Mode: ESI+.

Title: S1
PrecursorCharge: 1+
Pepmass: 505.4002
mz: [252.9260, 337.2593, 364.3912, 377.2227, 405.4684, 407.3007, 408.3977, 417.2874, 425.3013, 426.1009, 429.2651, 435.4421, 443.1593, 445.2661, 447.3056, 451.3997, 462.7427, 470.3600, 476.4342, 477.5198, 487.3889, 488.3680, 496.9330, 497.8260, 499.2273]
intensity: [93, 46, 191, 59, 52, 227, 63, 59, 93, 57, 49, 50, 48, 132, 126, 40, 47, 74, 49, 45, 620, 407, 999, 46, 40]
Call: Best ion formula, uncertain: C30H53N2O4+. It comes off at 1328 s.

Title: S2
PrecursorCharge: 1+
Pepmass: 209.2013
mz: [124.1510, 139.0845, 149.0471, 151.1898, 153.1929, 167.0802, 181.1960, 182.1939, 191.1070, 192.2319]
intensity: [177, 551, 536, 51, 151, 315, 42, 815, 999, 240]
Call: Ion formula C13H25N2+; adduct and structure open. This scan alone may not settle the call. It comes off at 1332 s.

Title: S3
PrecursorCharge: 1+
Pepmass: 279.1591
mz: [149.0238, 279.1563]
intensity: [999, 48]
label: ["C8H5O3+", null]
Call: Likely formula C16H22O4 ([M+H]+, ion C16H23O4+). Class: Benzene and substituted derivatives. Confidence 0.85. It comes off at 1334 s.
Chance of each structure for C16H22O4 [M+H]+: 0.30 Diisobutyl phthalate, CC(C)COC(=O)c1ccccc1C(=O)OCC(C)C; 0.07 Dibutyl phthalate, CCCCOC(=O)c1ccccc1C(=O)OCCCC; 0.06 Octyl hydrogen phthalate, CCCCCCCCOC(=O)c1ccccc1C(=O)O; 0.57 other

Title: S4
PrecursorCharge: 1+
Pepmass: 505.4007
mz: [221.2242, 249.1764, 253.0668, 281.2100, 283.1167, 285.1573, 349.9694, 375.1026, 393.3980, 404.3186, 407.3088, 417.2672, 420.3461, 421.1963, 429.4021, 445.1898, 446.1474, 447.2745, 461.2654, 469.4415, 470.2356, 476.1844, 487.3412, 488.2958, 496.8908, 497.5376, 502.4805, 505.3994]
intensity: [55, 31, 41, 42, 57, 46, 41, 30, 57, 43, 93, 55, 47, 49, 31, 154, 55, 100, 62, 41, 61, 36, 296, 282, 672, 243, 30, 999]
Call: Best ion formula, uncertain: C30H53N2O4+. This scan alone may not settle the call. Some main peaks are unassigned, so the spectrum may be mixed. It comes off at 1336 s.

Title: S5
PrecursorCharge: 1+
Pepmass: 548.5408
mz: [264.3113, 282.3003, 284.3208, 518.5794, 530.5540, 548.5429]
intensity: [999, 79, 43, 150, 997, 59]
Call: Ion formula C36H70NO2+; adduct and structure open. This scan alone may not settle the call. Some main peaks are unassigned, so the spectrum may be mixed. It comes off at 1337 s.

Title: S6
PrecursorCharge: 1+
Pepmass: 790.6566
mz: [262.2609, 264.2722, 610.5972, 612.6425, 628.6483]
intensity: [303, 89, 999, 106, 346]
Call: Ion formula C48H88NO7+; adduct and structure open. It comes off at 1346 s.

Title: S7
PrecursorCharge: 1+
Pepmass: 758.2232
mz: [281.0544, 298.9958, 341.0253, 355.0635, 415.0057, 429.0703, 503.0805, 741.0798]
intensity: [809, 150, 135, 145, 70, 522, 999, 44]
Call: Likely siloxane background ion. This scan alone may not settle the call. Confidence 0.93. It comes off at 1357 s.

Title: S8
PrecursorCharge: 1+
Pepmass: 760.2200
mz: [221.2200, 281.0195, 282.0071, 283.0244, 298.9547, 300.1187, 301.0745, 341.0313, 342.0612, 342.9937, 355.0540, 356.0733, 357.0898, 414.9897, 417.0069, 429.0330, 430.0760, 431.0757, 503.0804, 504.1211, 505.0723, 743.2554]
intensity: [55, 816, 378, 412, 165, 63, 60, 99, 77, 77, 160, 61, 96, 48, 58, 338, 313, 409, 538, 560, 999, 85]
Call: Likely siloxane background ion. This scan alone may not settle the call. Confidence 0.93. It comes off at 1359 s.

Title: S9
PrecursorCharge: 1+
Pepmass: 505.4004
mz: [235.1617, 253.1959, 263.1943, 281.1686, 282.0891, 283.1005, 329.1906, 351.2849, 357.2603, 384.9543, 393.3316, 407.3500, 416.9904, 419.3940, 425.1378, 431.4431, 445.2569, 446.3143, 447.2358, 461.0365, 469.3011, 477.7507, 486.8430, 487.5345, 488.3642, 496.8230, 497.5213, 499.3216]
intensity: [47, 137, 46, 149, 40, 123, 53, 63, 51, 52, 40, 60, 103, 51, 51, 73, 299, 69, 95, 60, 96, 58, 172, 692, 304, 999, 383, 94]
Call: Best ion formula, uncertain: C30H53N2O4+. This scan alone may not settle the call. It comes off at 1361 s.

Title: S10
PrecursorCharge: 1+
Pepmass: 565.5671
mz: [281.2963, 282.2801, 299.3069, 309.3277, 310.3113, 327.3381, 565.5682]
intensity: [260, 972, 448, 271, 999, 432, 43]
label: ["C18H37N2+", "C18H36NO+", "C18H39N2O+", "C20H41N2+", "C20H40NO+", "C20H43N2O+", "C36H73N2O2+ (precursor)"]
Call: [M+H]+ of C36H72N2O2; probably N-[2-(hexadecanoylamino)ethyl]octadecanamide, CCCCCCCCCCCCCCCCCC(=O)NCCNC(=O)CCCCCCCCCCCCCCC or a near isomer. Confidence 0.73. It comes off at 1363 s.
Chance of each structure for C36H72N2O2 [M+H]+: 0.73 N-[2-(hexadecanoylamino)ethyl]octadecanamide, CCCCCCCCCCCCCCCCCC(=O)NCCNC(=O)CCCCCCCCCCCCCCC; 0.27 other

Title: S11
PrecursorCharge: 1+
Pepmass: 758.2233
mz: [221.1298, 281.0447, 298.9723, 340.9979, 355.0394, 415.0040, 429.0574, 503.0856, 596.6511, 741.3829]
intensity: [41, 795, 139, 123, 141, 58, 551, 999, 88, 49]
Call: Likely siloxane background ion. This scan alone may not settle the call. Confidence 0.92. It comes off at 1365 s.

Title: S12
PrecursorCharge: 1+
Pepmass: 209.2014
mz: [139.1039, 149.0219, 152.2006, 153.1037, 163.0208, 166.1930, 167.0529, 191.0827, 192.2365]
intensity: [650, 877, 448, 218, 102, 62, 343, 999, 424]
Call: Ion formula C13H25N2+; adduct and structure open. This scan alone may not settle the call. It comes off at 1367 s.

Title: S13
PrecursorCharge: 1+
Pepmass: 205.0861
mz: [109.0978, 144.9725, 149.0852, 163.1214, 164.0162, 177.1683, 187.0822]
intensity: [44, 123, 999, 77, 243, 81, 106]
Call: Best ion formula, uncertain: C12H13O3+. This scan alone may not settle the call. Some main peaks are unassigned, so the spectrum may be mixed. It comes off at 1373 s.

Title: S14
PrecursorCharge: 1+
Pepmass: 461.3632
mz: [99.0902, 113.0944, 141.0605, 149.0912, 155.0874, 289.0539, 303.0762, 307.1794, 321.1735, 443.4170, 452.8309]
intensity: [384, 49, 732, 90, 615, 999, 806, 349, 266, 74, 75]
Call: Ion formula C29H49O4+; adduct and structure open. This scan alone may not settle the call. Some main peaks are unassigned, so the spectrum may be mixed. It comes off at 1379 s.

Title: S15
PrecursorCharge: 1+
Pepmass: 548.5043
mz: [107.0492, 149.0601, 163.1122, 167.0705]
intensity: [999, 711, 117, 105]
label: ["C7H7O+", "C9H9O2+", "C11H15O+", "C9H11O3+"]
Call: [M+NH4]+ of C35H62O3; probably Irganox 1076, CCCCCCCCCCCCCCCCCCOC(=O)CCc1cc(C(C)(C)C)c(O)c(C(C)(C)C)c1 or a near isomer. Class: Fatty Acyls. Confidence 0.81. It comes off at 1391 s.
Chance of each structure for C35H62O3 [M+NH4]+: 0.81 Irganox 1076, CCCCCCCCCCCCCCCCCCOC(=O)CCc1cc(C(C)(C)C)c(O)c(C(C)(C)C)c1; 0.19 other

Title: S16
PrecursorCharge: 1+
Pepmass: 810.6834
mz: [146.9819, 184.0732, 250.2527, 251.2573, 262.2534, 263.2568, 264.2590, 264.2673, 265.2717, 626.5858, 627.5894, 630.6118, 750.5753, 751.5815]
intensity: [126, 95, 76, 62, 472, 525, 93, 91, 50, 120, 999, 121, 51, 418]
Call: Ion formula C48H92NO8+; adduct and structure open. It comes off at 1396 s.

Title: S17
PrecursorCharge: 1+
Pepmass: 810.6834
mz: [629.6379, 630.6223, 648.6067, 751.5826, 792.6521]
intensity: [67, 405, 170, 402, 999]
label: [null, "C42H80NO2+", null, null, "C48H88O8+•"]
Call: Likely the lipid HexCer 42:2;O2 (C48H91NO8, [M+H]+). Confidence 0.77. It comes off at 1397 s.

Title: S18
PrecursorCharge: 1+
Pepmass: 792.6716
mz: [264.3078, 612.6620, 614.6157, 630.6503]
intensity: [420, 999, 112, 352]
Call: Ion formula C48H90NO7+; adduct and structure open. This scan alone may not settle the call. It comes off at 1397 s.

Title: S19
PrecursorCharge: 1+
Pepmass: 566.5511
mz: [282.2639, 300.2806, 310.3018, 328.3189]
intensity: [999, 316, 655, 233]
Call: Best ion formula, uncertain: C36H72NO3+. This scan alone may not settle the call. Some main peaks are unassigned, so the spectrum may be mixed. It comes off at 1400 s.

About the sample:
Sample origin: Homo sapiens
Mass spectrometer: LTQ Velos ETD
Method: lipidomics LC-MS/MS positive mode
Material: cerebrospinal fluid
Clinical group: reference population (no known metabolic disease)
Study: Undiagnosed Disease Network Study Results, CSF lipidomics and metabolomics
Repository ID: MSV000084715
